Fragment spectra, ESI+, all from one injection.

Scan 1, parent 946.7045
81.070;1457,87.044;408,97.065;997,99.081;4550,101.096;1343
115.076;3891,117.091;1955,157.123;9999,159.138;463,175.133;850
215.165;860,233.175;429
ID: Best ion formula, uncertain: C48H100NO16+. (p = 0.57). RT = 11.3 min.
Fragment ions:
  81.070: C6H9+
  87.044: C4H7O2+
  97.065: C6H9O+
  99.081: C6H11O+
  101.096: C6H13O+
  115.076: C6H11O2+
  117.091: C6H13O2+
  157.123: C9H17O2+
  159.138: C9H19O2+
  175.133: C9H19O3+
  215.165: C12H23O3+
  233.175: C12H25O4+
Structure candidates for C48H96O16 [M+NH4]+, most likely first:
  C=CCOCC(C)OCC(C)OCC(C)OCC(C)OCC(C)OCC(C)OCC(C)OCC(C)OCC(C)OCC(C)OCC(C)OCC(C)OCC(C)OCC(C)OCC(C)O (in silico): 0.10
  C=CCOC(C)COC(C)COC(C)COC(C)COC(C)COC(C)COC(C)COC(C)COC(C)COC(C)COC(C)COC(C)COC(C)COC(C)COC(C)CO (in silico): 0.04
  other: 0.86

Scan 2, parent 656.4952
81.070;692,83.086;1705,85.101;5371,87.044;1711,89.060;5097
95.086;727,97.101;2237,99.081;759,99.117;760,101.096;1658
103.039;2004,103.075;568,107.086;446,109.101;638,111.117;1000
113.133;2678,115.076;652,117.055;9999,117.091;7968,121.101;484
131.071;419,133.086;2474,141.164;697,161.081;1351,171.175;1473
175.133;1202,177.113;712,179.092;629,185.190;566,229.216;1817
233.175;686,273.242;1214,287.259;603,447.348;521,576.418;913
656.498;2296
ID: Ion C33H70NO11+, likely [M+NH4]+ of C33H66O11; structure open. This scan alone may not settle the call. (p = 0.88). RT = 11.3 min.
Fragment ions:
  81.070: C6H9+
  83.086: C6H11+
  85.101: C6H13+
  87.044: C4H7O2+
  89.060: C4H9O2+
  95.086: C7H11+
  97.101: C7H13+
  99.081: C6H11O+
  99.117: C7H15+
  101.096: C6H13O+
  103.039: C4H7O3+
  103.075: C5H11O2+
  107.086: C8H11+
  109.101: C8H13+
  111.117: C8H15+
  113.133: C8H17+
  115.076: C6H11O2+
  117.055: C5H9O3+
  117.091: C6H13O2+
  121.101: C9H13+
  131.071: C6H11O3+
  141.164: C10H21+
  161.081: C7H13O4+
  171.175: C11H23O+
  175.133: C9H19O3+
  177.113: C8H17O4+
  179.092: C7H15O5+
  185.190: C12H25O+
  229.216: C14H29O2+
  233.175: C12H25O4+
  273.242: C16H33O3+
  287.259: C17H35O3+
  656.498: C33H70NO11+ (precursor)

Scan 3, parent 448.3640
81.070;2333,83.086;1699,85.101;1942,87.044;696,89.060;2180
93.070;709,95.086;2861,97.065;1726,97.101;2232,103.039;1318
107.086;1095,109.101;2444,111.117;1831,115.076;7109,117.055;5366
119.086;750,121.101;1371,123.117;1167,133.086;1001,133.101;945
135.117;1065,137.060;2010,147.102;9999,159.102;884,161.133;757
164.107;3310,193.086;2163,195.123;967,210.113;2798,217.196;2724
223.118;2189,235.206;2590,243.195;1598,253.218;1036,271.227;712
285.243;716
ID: Best ion formula, uncertain: C24H50NO6+. (p = 0.82). RT = 11.4 min.
Fragment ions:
  81.070: C6H9+
  83.086: C6H11+
  85.101: C6H13+
  87.044: C4H7O2+
  93.070: C7H9+
  95.086: C7H11+
  97.065: C6H9O+
  97.101: C7H13+
  103.039: C4H7O3+
  107.086: C8H11+
  109.101: C8H13+
  111.117: C8H15+
  115.076: C6H11O2+
  117.055: C5H9O3+
  119.086: C9H11+
  121.101: C9H13+
  123.117: C9H15+
  135.117: C10H15+
  137.060: C8H9O2+
  147.102: C7H15O3+
  159.102: C8H15O3+
  161.133: C12H17+
  164.107: C10H14NO+
  193.086: C11H13O3+
  195.123: C8H19O5+
  210.113: C11H16NO3+
  217.196: C16H25+
  223.118: C9H19O6+
  235.206: C16H27O+
  243.195: C14H27O3+
  271.227: C16H31O3+
  285.243: C17H33O3+

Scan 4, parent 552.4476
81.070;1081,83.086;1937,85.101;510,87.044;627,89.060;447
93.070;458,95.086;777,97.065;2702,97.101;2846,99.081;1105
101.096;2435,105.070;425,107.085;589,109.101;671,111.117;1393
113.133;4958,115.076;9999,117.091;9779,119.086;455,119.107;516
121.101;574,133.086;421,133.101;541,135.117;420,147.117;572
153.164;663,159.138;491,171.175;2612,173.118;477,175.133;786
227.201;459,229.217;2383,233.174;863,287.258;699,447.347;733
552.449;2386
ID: Ion C29H62NO8+, likely [M+NH4]+ of C29H58O8; structure open. (p = 0.82). RT = 11.4 min.
Fragment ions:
  81.070: C6H9+
  83.086: C6H11+
  85.101: C6H13+
  87.044: C4H7O2+
  93.070: C7H9+
  95.086: C7H11+
  97.065: C6H9O+
  97.101: C7H13+
  99.081: C6H11O+
  101.096: C6H13O+
  105.070: C8H9+
  107.085: C8H11+
  109.101: C8H13+
  111.117: C8H15+
  113.133: C8H17+
  115.076: C6H11O2+
  117.091: C6H13O2+
  119.086: C9H11+
  119.107: C6H15O2+
  121.101: C9H13+
  135.117: C10H15+
  147.117: C11H15+
  153.164: C11H21+
  159.138: C9H19O2+
  171.175: C11H23O+
  173.118: C9H17O3+
  175.133: C9H19O3+
  227.201: C14H27O2+
  229.217: C14H29O2+
  233.174: C12H25O4+
  287.258: C17H35O3+
  552.449: C29H62NO8+ (precursor)

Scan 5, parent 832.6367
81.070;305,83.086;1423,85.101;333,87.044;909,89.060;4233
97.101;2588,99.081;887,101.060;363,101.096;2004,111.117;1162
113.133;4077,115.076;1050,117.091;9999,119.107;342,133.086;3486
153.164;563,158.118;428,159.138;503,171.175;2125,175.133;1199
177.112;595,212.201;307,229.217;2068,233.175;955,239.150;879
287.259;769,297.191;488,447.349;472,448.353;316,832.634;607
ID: Ion C42H90NO14+, likely [M+NH4]+ of C42H86O14; structure open. Class: Organooxygen compounds. (p = 0.89). RT = 11.4 min.
Fragment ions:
  83.086: C6H11+
  87.044: C4H7O2+
  89.060: C4H9O2+
  97.101: C7H13+
  99.081: C6H11O+
  101.096: C6H13O+
  111.117: C8H15+
  113.133: C8H17+
  115.076: C6H11O2+
  117.091: C6H13O2+
  153.164: C11H21+
  158.118: C8H16NO2+
  159.138: C9H19O2+
  171.175: C11H23O+
  175.133: C9H19O3+
  177.112: C8H17O4+
  229.217: C14H29O2+
  233.175: C12H25O4+
  239.150: C10H23O6+
  287.259: C17H35O3+
  297.191: C13H29O7+
  832.634: C42H90NO14+ (precursor)

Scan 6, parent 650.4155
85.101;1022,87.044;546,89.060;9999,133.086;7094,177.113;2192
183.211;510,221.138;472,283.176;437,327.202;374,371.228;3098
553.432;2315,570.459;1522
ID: [M+NH4]+ of C29H60O12S; a weak lead is CCCCCCCCCCCCCOCCOCCOCCOCCOCCOCCOCCOCCOS(=O)(=O)O or something close to it. Class: Organic sulfuric acids and derivatives. (p = 0.51). RT = 11.5 min.
Fragment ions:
  85.101: C6H13+
  87.044: C4H7O2+
  89.060: C4H9O2+
  177.113: C8H17O4+
  183.211: C13H27+
  221.138: C10H21O5+
  283.176: C12H27O7+
  371.228: C16H35O9+
  553.432: C29H61O9+ loss of H3NO3S
Structure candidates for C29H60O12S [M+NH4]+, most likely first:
  CCCCCCCCCCCCCOCCOCCOCCOCCOCCOCCOCCOCCOS(=O)(=O)O: 0.40
  other: 0.60

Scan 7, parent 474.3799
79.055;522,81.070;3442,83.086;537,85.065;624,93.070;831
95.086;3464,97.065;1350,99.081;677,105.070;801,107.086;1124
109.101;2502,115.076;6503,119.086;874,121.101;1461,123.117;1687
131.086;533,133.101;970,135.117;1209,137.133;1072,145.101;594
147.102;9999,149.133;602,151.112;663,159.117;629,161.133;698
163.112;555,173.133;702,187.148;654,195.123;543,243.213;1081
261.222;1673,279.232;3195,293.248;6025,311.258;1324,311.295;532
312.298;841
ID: Best ion formula, uncertain: C26H52NO6+. Possibly formed in the source. (p = 0.53). RT = 11.6 min.
Fragment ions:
  79.055: C6H7+
  81.070: C6H9+
  83.086: C6H11+
  85.065: C5H9O+
  93.070: C7H9+
  95.086: C7H11+
  97.065: C6H9O+
  99.081: C6H11O+
  105.070: C8H9+
  107.086: C8H11+
  109.101: C8H13+
  115.076: C6H11O2+
  119.086: C9H11+
  121.101: C9H13+
  123.117: C9H15+
  131.086: C10H11+
  135.117: C10H15+
  137.133: C10H17+
  145.101: C11H13+
  147.102: C7H15O3+
  149.133: C11H17+
  151.112: C10H15O+
  159.117: C12H15+
  161.133: C12H17+
  163.112: C11H15O+
  173.133: C13H17+
  187.148: C14H19+
  195.123: C8H19O5+
  311.258: C19H35O3+
  311.295: C20H39O2+

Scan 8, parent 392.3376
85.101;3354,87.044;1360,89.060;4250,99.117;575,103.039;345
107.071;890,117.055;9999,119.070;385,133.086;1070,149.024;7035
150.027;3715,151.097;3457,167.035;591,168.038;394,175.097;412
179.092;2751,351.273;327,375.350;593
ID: Ion C21H46NO5+, likely [M+NH4]+ of C21H42O5; structure open. This scan alone may not settle the call. (p = 0.81). RT = 11.6 min.
Fragment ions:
  85.101: C6H13+
  87.044: C4H7O2+
  99.117: C7H15+
  107.071: C4H11O3+
  117.055: C5H9O3+
  151.097: C6H15O4+
  175.097: C8H15O4+
  179.092: C7H15O5+
Structure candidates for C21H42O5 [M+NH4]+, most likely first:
  CCCCCCCCCCCCCCOCCOCCOCC(=O)OC (in silico): 0.14
  other: 0.86

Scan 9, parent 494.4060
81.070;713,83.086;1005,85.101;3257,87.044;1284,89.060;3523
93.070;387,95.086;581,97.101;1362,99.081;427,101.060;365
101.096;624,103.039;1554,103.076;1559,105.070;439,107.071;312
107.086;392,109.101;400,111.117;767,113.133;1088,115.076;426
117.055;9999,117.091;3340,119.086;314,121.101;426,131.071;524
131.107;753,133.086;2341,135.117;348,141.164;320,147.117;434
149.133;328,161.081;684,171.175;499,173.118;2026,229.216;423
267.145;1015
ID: Ion C26H56NO7+, likely [M+NH4]+ of C26H52O7; structure open. This scan alone may not settle the call. (p = 0.92). RT = 11.6 min.
Fragment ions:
  81.070: C6H9+
  83.086: C6H11+
  85.101: C6H13+
  87.044: C4H7O2+
  95.086: C7H11+
  97.101: C7H13+
  99.081: C6H11O+
  101.096: C6H13O+
  103.039: C4H7O3+
  103.076: C5H11O2+
  105.070: C8H9+
  111.117: C8H15+
  113.133: C8H17+
  115.076: C6H11O2+
  117.055: C5H9O3+
  117.091: C6H13O2+
  121.101: C9H13+
  131.071: C6H11O3+
  131.107: C7H15O2+
  147.117: C11H15+
  161.081: C7H13O4+
  171.175: C11H23O+
  173.118: C9H17O3+
  229.216: C14H29O2+
  267.145: C11H23O7+

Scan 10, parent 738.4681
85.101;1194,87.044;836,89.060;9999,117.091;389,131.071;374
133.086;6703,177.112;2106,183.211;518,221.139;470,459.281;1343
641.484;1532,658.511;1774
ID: [M+NH4]+ of C33H68O14S; a weak lead is CCCCCCCCCCCCCOCCOCCOCCOCCOCCOCCOCCOCCOCCOCCOS(=O)(=O)O or something close to it. (p = 0.51). RT = 11.7 min.
Fragment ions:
  85.101: C6H13+
  87.044: C4H7O2+
  89.060: C4H9O2+
  177.112: C8H17O4+
  183.211: C13H27+
  221.139: C10H21O5+
  459.281: C20H43O11+
  641.484: C33H69O11+ loss of H3NO3S
Structure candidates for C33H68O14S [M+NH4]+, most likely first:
  CCCCCCCCCCCCCOCCOCCOCCOCCOCCOCCOCCOCCOCCOCCOS(=O)(=O)O: 0.34
  other: 0.66

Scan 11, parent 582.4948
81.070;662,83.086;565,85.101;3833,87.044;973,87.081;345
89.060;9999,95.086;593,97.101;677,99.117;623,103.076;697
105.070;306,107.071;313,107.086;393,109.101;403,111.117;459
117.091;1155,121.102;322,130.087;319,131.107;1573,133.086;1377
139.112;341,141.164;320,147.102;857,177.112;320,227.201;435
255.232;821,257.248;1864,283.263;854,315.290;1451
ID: [M+NH4]+ of C31H64O8; a weak lead is CCCCCCCCCCCCCCOCC(C)OCC(C)OCC(C)OCCOCCOCCOCCO or something close to it. Class: Organooxygen compounds. (p = 0.51). RT = 11.8 min.
Fragment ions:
  81.070: C6H9+
  83.086: C6H11+
  85.101: C6H13+
  87.044: C4H7O2+
  95.086: C7H11+
  97.101: C7H13+
  99.117: C7H15+
  103.076: C5H11O2+
  109.101: C8H13+
  111.117: C8H15+
  117.091: C6H13O2+
  131.107: C7H15O2+
  147.102: C7H15O3+
  227.201: C14H27O2+
  255.232: C16H31O2+
  257.248: C16H33O2+
  283.263: C18H35O2+
  315.290: C19H39O3+

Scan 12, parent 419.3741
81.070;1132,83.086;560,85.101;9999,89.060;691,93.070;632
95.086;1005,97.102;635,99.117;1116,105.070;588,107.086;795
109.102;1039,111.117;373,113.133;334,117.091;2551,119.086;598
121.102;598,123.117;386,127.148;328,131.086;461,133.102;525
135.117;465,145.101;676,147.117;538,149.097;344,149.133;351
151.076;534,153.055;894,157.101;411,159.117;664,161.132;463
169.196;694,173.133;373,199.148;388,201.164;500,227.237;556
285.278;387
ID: Ranked ion formulas (unconfirmed): C24H51O5+ (96% of fragment height). The first would be C24H50O5 as [M+H]+. If C24H51O5+: main product ions: 227.237 C15H31O+, 201.164 C15H21+, 169.196 C12H25+, 161.132 C12H17+, 159.117 C12H15+, 147.117 C11H15+, 145.101 C11H13+, 135.117 C10H15+, 131.086 C10H11+, 121.102 C9H13+, 119.086 C9H11+, 117.091 C6H13O2+, 109.102 C8H13+, 107.086 C8H11+, 105.070 C8H9+, 99.117 C7H15+, 97.102 C7H13+, 95.086 C7H11+, 93.070 C7H9+, 85.101 C6H13+, 83.086 C6H11+, 81.070 C6H9+. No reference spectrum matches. RT = 11.9 min

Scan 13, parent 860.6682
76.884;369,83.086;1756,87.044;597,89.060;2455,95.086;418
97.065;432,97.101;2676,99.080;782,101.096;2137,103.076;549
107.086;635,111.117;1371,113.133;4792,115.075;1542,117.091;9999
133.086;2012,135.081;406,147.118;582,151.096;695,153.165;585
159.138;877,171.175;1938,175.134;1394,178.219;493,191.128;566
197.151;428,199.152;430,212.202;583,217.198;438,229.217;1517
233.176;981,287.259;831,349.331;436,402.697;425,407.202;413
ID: Fragments with one fitting formula: 159.138 C9H19O2+, 117.091 C6H13O2+, 115.075 C6H11O2+, 113.133 C8H17+, 111.117 C8H15+, 107.086 C8H11+, 103.076 C5H11O2+, 101.096 C6H13O+, 99.080 C6H11O+, 97.101 C7H13+, 89.060 C4H9O2+, 87.044 C4H7O2+, 83.086 C6H11+. No confident formula. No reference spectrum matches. RT = 11.9 min

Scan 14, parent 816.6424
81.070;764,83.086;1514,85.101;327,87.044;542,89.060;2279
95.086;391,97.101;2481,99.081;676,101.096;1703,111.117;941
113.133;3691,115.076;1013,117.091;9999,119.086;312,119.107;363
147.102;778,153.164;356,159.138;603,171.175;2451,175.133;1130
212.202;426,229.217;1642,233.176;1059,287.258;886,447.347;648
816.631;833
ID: Ion C42H90NO13+, likely [M+NH4]+ of C42H86O13; structure open. Class: Organooxygen compounds. (p = 0.79). RT = 11.9 min.
Fragment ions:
  81.070: C6H9+
  83.086: C6H11+
  87.044: C4H7O2+
  89.060: C4H9O2+
  97.101: C7H13+
  99.081: C6H11O+
  101.096: C6H13O+
  111.117: C8H15+
  113.133: C8H17+
  115.076: C6H11O2+
  117.091: C6H13O2+
  147.102: C7H15O3+
  159.138: C9H19O2+
  171.175: C11H23O+
  175.133: C9H19O3+
  212.202: C13H26NO+
  229.217: C14H29O2+
  233.176: C12H25O4+
  287.258: C17H35O3+
  447.347: C28H47O4+
Structure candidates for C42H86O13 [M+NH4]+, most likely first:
  CCCCCCCCOCC(C)OCC(C)OCC(C)OCC(C)OCC(C)OCC(C)OCC(C)OCC(C)OCC(C)OCC(C)OCCOCCO (in silico): 0.10
  other: 0.90

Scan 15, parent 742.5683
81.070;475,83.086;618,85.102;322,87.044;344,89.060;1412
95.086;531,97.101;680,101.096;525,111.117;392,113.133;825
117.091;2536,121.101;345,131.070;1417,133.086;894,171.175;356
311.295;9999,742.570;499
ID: Fragments with one fitting formula: 131.070 C6H11O3+, 117.091 C6H13O2+, 113.133 C8H17+, 101.096 C6H13O+, 97.101 C7H13+, 95.086 C7H11+, 89.060 C4H9O2+, 83.086 C6H11+. Ranked ion formulas (unconfirmed): C38H80NO12+ (97% of fragment height). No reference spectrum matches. RT = 11.9 min

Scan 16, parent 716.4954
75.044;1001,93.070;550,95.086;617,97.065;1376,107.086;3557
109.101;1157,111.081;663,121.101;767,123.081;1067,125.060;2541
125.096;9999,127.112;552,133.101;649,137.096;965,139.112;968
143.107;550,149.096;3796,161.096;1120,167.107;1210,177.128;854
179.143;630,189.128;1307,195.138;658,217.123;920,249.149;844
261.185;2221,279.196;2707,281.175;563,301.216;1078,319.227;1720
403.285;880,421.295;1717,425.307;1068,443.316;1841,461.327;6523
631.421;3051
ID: [M+NH4]+ of C38H66O11; a weak lead is CCC1(C2OC(C3OC(CO)(OC)C(C)CC3C)CC2C)CCC(C2(C)CCC3(CC(O)C(C)C(C(C)C(OC)C(C)C(=O)OC)O3)O2)O1 or something close to it. Class: Fatty Acyls. (p = 0.52). RT = 11.9 min.
Fragment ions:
  75.044: C3H7O2+
  93.070: C7H9+
  95.086: C7H11+
  97.065: C6H9O+
  107.086: C8H11+
  109.101: C8H13+
  111.081: C7H11O+
  121.101: C9H13+
  123.081: C8H11O+
  125.060: C7H9O2+
  125.096: C8H13O+
  127.112: C8H15O+
  137.096: C9H13O+
  139.112: C9H15O+
  143.107: C8H15O2+
  149.096: C10H13O+
  161.096: C11H13O+
  167.107: C10H15O2+
  177.128: C12H17O+
  179.143: C12H19O+
  189.128: C13H17O+
  195.138: C12H19O2+
  217.123: C14H17O2+
  249.149: C15H21O3+
  261.185: C17H25O2+
  279.196: C17H27O3+
  281.175: C16H25O4+
  301.216: C20H29O2+
  319.227: C20H31O3+
  421.295: C25H41O5+
  631.421: C37H59O8+ loss of CH11NO3
Structure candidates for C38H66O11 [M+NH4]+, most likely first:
  CCC1(C2OC(C3OC(CO)(OC)C(C)CC3C)CC2C)CCC(C2(C)CCC3(CC(O)C(C)C(C(C)C(OC)C(C)C(=O)OC)O3)O2)O1: 0.12
  CCOC(=O)C(C)C(OC)C(C)C1OC2(CCC(C)(C3CCC(CC)(C4OC(C5OC(O)(CO)C(C)CC5C)CC4C)O3)O2)CC(O)C1C (in silico): 0.03
  other: 0.85

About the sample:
Source given for the study: environmental samples
Mass spectrometer: Q Exactive
Preparation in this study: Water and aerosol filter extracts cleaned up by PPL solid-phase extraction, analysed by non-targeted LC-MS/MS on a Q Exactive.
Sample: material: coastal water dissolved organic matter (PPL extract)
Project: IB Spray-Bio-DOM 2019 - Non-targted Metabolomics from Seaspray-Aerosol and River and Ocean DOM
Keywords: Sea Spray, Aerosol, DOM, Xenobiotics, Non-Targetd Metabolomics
